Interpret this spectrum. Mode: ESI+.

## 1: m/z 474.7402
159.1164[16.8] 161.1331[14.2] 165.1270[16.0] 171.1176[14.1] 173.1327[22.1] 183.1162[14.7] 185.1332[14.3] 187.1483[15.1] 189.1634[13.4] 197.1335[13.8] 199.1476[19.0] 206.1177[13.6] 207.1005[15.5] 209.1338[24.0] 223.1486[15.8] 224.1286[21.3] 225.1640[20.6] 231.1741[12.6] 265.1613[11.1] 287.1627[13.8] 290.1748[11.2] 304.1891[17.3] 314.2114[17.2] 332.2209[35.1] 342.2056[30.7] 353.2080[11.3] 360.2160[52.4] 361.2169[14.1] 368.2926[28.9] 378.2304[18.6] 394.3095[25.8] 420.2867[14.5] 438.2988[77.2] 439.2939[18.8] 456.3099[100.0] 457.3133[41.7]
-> By mass alone: 173.1327 C13H17+, 171.1176 C13H15+, 161.1331 C12H17+, 159.1164 C12H15+. Formula: undetermined. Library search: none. It comes off at 646 s.

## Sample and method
Source: Sorangium cellulosum
Instrument: maXis 4G
Extract: culture extract
Strain: So ceGT47
Medium: H medium
Method: auto-MS2
Project: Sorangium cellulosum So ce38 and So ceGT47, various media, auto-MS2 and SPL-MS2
Keywords: myxobacteria, Sorangium cellulosum, SPL-MS2
